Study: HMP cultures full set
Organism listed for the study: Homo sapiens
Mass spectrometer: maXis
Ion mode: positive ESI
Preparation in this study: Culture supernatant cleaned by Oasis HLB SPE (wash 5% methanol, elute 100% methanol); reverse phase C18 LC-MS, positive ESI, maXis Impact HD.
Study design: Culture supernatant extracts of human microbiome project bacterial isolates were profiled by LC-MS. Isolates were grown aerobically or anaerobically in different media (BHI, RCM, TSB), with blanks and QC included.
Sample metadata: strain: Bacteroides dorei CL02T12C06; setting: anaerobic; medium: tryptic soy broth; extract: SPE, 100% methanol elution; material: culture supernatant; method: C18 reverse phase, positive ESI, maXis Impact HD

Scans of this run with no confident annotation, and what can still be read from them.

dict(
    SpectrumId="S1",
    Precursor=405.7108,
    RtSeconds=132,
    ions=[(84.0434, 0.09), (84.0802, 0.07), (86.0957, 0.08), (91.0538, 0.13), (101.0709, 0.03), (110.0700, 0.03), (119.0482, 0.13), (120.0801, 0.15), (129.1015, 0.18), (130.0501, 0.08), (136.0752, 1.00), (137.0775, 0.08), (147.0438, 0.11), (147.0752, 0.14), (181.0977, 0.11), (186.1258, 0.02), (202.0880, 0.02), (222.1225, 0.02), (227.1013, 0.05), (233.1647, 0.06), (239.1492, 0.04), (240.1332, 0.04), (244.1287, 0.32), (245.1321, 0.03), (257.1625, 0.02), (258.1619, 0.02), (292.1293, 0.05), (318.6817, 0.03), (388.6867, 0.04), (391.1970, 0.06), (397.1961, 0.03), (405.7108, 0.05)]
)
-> Fragments with one fitting formula: 147.0752 C5H11N2O3+, 130.0501 C5H8NO3+, 91.0538 C7H7+, 86.0957 C5H12N+, 84.0802 C5H10N+.

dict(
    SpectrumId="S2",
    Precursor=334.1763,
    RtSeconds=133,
    ions=[(84.0419, 0.08), (84.0807, 0.28, "C5H10N+"), (86.0959, 0.84, "C5H12N+"), (87.0558, 0.07, "C3H7N2O+"), (104.0543, 0.09), (110.0705, 0.22, "C5H8N3+"), (116.0719, 0.48), (118.0856, 0.07, "C5H12NO2+"), (119.0343, 0.06, "C4H7O4+"), (120.0802, 1.00), (129.1011, 0.11, "C6H13N2O+"), (130.0505, 0.07, "C5H8NO3+"), (132.0804, 0.06, "C9H10N+"), (136.0620, 0.74, "C7H8N2O+•"), (141.1048, 0.07), (147.0748, 0.07, "C5H11N2O3+"), (147.1141, 0.06), (155.0685, 0.08), (159.0922, 0.10, "C10H11N2+"), (169.0949, 0.18), (173.1277, 0.14, "C8H17N2O2+"), (187.1445, 0.38, "C9H19N2O2+"), (188.1493, 0.08), (191.1171, 0.25, "C11H15N2O+"), (201.1232, 0.11, "C9H17N2O3+"), (203.0882, 0.06), (215.1383, 0.33, "C10H19N2O3+"), (219.1342, 0.48, "C9H19N2O4+"), (220.1389, 0.08), (221.1034, 0.12, "C12H15NO3+•"), (244.1670, 0.12), (263.1394, 0.43, "C14H19N2O3+"), (264.1421, 0.10), (306.1221, 0.08), (314.2046, 0.06), (334.1783, 0.13, "C17H24N3O4+ precursor")]
)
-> Ion C17H24N3O4+, likely [M+H]+ of C17H23N3O4; structure open. This scan alone may not settle the call.
Candidates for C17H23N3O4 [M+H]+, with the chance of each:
- Phe-Ala-Pro, CC(NC(=O)C(N)Cc1ccccc1)C(=O)N1CCCC1C(=O)O: 0.17
- Ala-Phe-Pro, CC(N)C(=O)NC(Cc1ccccc1)C(=O)N1CCCC1C(=O)O: 0.14
- other: 0.69

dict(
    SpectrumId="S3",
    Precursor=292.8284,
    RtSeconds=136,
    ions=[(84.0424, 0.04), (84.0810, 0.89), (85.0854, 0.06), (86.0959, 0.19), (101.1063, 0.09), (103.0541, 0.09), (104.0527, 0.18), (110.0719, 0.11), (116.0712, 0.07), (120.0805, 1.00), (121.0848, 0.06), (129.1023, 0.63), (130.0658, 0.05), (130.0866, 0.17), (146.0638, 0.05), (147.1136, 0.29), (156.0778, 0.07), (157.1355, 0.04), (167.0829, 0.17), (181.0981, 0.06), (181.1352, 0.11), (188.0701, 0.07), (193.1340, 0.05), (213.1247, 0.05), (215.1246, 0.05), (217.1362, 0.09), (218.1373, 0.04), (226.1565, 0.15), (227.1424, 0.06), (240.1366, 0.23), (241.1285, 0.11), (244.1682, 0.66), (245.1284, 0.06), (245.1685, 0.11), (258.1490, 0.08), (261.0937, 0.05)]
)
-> Fragments with one fitting formula: 86.0959 C5H12N+, 84.0810 C5H10N+.

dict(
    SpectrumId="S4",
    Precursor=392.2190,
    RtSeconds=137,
    ions=[(84.0439, 0.07, "C4H6NO+"), (84.0798, 0.08, "C5H10N+"), (86.0962, 0.53, "C5H12N+"), (91.0551, 0.04), (101.0706, 0.02), (110.0704, 0.12, "C5H8N3+"), (116.0706, 0.89, "C5H10NO2+"), (117.0730, 0.04), (119.0489, 0.09, "C8H7O+"), (120.0804, 0.18), (129.1027, 0.08, "C6H13N2O+"), (130.0708, 0.03), (136.0763, 1.00, "C8H10NO+"), (137.0791, 0.06), (143.1174, 0.03), (147.1122, 0.04, "C6H15N2O2+"), (155.0911, 0.04), (166.0859, 0.05, "C9H12NO2+"), (181.0978, 0.04), (182.0814, 0.03), (185.1660, 0.18), (209.0922, 0.04), (213.1261, 0.03), (213.1582, 0.06, "C11H21N2O2+"), (217.1331, 0.06, "C13H17N2O+"), (235.1110, 0.03), (244.1672, 0.08, "C16H22NO+"), (245.1149, 0.17), (246.1309, 0.03), (249.1602, 0.83, "C14H21N2O2+"), (250.1644, 0.09), (266.1231, 0.05), (277.1556, 0.26, "C15H21N2O3+"), (278.1584, 0.03), (279.1353, 0.11), (392.2133, 0.04, "C20H30N3O5+ precursor")]
)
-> Ion C20H30N3O5+, likely [M+H]+ of C20H29N3O5; structure open. Likely class: Carboxylic acids and derivatives.
Candidates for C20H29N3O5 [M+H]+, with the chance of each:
- Leu-Tyr-Pro, CC(C)CC(N)C(=O)NC(Cc1ccc(O)cc1)C(=O)N1CCCC1C(=O)O: 0.20
- Ile-Tyr-Pro, CCC(C)C(N)C(=O)NC(Cc1ccc(O)cc1)C(=O)N1CCCC1C(=O)O: 0.11
- other: 0.69

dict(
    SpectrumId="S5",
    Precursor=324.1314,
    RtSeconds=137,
    ions=[(84.0446, 0.03), (84.0795, 0.15, "C5H10N+"), (86.0959, 0.12, "C5H12N+"), (110.0715, 0.12, "C5H8N3+"), (112.0501, 0.06, "C4H6N3O+"), (115.0843, 0.03), (116.0711, 0.09, "C5H10NO2+"), (119.0367, 0.03), (120.0813, 0.15), (129.1027, 0.07, "C6H13N2O+"), (130.0549, 0.02), (130.1057, 0.02), (136.0621, 1.00, "C5H6N5+"), (137.0462, 0.07, "C5H5N4O+"), (137.0630, 0.05), (156.0772, 0.06, "C6H10N3O2+"), (159.1097, 0.02), (166.0586, 0.02), (166.0932, 0.02), (176.1218, 0.03), (177.1022, 0.07, "C10H13N2O+"), (182.1340, 0.02), (183.1506, 0.02), (187.1035, 0.02), (189.0784, 0.08), (197.1276, 0.04, "C10H17N2O2+"), (229.1534, 0.02), (244.1699, 0.03), (253.1305, 0.03), (265.1513, 0.03), (324.1313, 0.05, "C13H18N5O5+ precursor")]
)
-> [M+H]+ of C13H17N5O5; probably CCOC1OC2C(CO)OC(n3cnc4c(N)ncnc43)C2O1 or a near isomer. Likely class: Purine nucleosides.
Candidates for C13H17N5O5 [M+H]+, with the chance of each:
- CCOC1OC2C(CO)OC(n3cnc4c(N)ncnc43)C2O1: 0.18
- CCC(=O)OC1C(O)C(CO)OC1n1cnc2c(N)ncnc21: 0.06
- other: 0.76

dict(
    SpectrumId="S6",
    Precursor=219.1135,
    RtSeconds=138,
    ions=[(86.0968, 0.14), (91.0516, 0.02), (110.0736, 0.04), (113.0342, 0.05, "C4H5N2O2+"), (120.0804, 1.00), (121.0822, 0.08), (128.0593, 0.08), (129.0717, 0.03), (146.0974, 0.07), (157.1091, 0.02), (166.0627, 0.02), (174.0937, 0.05), (175.1196, 0.04), (191.1189, 0.17), (219.1145, 0.48, "C12H15N2O2+ precursor")]
)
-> Ion C12H15N2O2+, likely [M+H]+ of C12H14N2O2; structure open. Likely class: Carboxylic acids and derivatives. This scan alone may not settle the call.
Candidates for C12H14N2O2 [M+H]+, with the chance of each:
- Cyclo(L-Phe-Ala), CC1NC(=O)C(Cc2ccccc2)NC1=O: 0.47
- other: 0.53

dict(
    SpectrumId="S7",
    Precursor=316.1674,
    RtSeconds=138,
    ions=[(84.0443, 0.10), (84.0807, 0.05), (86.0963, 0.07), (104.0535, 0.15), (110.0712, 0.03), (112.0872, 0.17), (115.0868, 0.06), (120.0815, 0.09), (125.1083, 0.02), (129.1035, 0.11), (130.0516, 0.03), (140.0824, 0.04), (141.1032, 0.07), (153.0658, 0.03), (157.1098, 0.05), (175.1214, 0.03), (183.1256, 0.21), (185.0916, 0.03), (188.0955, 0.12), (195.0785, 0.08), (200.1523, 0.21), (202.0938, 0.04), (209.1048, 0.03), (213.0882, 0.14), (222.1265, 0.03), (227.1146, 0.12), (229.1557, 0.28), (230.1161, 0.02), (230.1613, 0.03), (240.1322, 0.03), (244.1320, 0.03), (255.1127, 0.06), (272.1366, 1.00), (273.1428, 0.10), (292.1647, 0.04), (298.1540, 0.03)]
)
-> Fragments with one fitting formula: 115.0868 C5H11N2O+, 86.0963 C5H12N+, 84.0807 C5H10N+, 84.0443 C4H6NO+. Candidate ion formulas, none certain: C17H22N3O3+ (73% of fragment height).

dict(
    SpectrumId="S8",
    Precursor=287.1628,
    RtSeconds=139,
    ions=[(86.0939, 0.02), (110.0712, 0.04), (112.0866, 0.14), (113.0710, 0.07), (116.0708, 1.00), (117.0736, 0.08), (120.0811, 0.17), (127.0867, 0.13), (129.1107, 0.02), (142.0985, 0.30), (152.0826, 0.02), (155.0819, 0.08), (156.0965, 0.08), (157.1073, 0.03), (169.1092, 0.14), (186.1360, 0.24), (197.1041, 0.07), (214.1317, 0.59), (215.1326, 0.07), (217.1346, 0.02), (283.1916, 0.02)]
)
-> Fragments with one fitting formula: 113.0710 C5H9N2O+.

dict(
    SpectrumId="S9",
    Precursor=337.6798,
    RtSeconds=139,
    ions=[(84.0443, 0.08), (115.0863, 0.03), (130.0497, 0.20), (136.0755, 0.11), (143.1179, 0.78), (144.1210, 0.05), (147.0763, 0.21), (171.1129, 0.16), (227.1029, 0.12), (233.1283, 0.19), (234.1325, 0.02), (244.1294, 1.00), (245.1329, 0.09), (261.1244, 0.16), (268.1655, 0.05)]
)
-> Fragments with one fitting formula: 130.0497 C5H8NO3+, 84.0443 C4H6NO+.

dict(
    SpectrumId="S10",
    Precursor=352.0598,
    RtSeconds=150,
    ions=[(84.0557, 0.02), (85.0397, 0.31, "C3H5N2O+"), (86.0708, 0.16), (87.0748, 0.02), (97.0051, 0.02), (104.0221, 0.03), (110.0380, 0.06), (116.0359, 0.19, "C7H4N2+•"), (119.0020, 0.04), (120.0451, 0.09, "C7H6NO+"), (121.0473, 0.02), (129.0659, 0.03), (136.0222, 1.00, "C7H6NS+"), (137.0233, 0.07), (152.0156, 0.03), (157.0879, 0.14), (166.0363, 0.02), (169.0362, 0.18), (176.0294, 0.02), (178.0348, 0.02), (185.0748, 0.06), (191.0635, 0.05), (217.0436, 0.44, "C11H9N2OS+"), (218.0482, 0.04), (237.0547, 0.04), (244.0946, 0.03), (267.0348, 0.03), (337.0791, 0.03), (352.0602, 0.08, "C18H14N3OS2+ precursor")]
)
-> Ion formula probably C18H14N3OS2+.
Candidates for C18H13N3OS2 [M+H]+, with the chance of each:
- Cc1nc(-c2ccc(NC(=O)c3nc4ccccc4s3)cc2)cs1: 0.08
- Cc1ccc(-c2csc(NC(=O)c3nc4ccccc4s3)n2)cc1: 0.03
- other: 0.89

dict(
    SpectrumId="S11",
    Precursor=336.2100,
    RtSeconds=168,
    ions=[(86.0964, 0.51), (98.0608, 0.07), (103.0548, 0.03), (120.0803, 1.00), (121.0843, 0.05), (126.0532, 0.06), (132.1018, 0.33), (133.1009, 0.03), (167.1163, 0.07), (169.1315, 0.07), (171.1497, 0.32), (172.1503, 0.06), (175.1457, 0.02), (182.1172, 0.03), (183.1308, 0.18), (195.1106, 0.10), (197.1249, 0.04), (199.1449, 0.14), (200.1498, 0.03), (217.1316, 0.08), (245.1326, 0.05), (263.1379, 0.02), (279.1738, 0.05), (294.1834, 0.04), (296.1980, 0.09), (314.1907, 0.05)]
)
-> Fragments with one fitting formula: 171.1497 C9H19N2O+, 98.0608 C5H8NO+, 86.0964 C5H12N+.

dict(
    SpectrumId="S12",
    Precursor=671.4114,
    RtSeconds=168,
    ions=[(98.0590, 0.02), (120.0803, 0.12), (126.0540, 0.03), (171.1484, 0.04), (195.1117, 0.03), (199.1439, 0.03), (217.1329, 0.15, "C13H17N2O+"), (218.1359, 0.03), (245.1282, 0.10, "C14H17N2O2+"), (263.1386, 0.03), (279.1698, 0.09, "C15H23N2O3+"), (296.1960, 0.03), (342.1810, 0.02), (360.1901, 0.04), (376.2219, 0.08, "C20H30N3O4+"), (473.2747, 1.00, "C25H37N4O5+"), (474.2773, 0.26), (475.2804, 0.03), (671.4091, 0.06, "C35H55N6O7+ precursor")]
)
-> [M+H]+ of C35H54N6O7; a weak lead is CC(C)CC(NC(=O)C(Cc1ccccc1)NC(=O)C1CCCN1C(=O)C1CCCN1C(=O)C(NC(=O)C(N)C(C)C)C(C)C)C(=O)O or something close to it. Likely class: Polypeptides.
Candidates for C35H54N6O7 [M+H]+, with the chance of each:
- CC(C)CC(NC(=O)C(Cc1ccccc1)NC(=O)C1CCCN1C(=O)C1CCCN1C(=O)C(NC(=O)C(N)C(C)C)C(C)C)C(=O)O: 0.58
- CCC(C)C(NC(=O)C(Cc1ccccc1)NC(=O)C1CCCN1C(=O)C1CCCN1C(=O)C(NC(=O)C(N)C(C)C)C(C)C)C(=O)O (in silico): 0.05
- other: 0.37

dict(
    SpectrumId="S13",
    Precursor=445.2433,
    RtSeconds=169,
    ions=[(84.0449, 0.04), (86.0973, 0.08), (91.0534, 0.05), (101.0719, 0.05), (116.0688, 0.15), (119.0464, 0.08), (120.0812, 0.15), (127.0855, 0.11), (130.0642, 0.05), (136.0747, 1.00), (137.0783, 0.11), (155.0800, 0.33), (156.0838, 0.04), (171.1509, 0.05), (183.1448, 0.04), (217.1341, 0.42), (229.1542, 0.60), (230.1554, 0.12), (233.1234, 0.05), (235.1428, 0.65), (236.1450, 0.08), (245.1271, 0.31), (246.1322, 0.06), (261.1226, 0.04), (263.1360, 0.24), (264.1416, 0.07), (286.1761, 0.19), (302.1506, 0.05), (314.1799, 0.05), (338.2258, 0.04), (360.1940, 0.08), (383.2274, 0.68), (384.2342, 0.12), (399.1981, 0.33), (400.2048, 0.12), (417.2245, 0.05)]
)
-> Losses from the precursor: C2H6O to 399.1981. Fragments with one fitting formula: 86.0973 C5H12N+.

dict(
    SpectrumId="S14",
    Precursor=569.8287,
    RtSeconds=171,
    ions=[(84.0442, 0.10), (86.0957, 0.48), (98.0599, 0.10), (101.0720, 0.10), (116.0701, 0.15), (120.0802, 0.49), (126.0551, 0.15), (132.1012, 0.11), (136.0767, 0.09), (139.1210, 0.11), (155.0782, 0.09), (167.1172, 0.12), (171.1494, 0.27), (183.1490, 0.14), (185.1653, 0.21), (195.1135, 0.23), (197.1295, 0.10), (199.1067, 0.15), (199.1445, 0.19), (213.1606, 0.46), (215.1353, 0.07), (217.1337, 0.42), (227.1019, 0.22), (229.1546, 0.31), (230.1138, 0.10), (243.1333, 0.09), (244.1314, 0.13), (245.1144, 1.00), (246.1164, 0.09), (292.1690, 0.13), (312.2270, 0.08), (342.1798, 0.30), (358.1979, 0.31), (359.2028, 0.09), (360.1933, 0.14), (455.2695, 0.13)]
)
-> Fragments with one fitting formula: 171.1494 C9H19N2O+, 116.0701 C5H10NO2+, 86.0957 C5H12N+, 84.0442 C4H6NO+.

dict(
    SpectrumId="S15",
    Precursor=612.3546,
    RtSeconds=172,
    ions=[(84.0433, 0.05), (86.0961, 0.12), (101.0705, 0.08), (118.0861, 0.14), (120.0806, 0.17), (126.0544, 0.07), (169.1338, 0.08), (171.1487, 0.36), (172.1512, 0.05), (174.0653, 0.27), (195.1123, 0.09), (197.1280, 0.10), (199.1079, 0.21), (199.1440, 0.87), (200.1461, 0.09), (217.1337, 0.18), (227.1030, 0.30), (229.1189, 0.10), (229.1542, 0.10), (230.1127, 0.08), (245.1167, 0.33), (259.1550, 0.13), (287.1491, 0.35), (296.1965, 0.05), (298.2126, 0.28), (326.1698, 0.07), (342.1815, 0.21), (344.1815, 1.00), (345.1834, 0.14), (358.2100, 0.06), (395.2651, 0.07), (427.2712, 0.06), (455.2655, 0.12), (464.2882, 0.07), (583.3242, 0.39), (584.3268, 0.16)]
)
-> Fragments with one fitting formula: 169.1338 C9H17N2O+, 118.0861 C5H12NO2+, 101.0705 C4H9N2O+, 86.0961 C5H12N+.
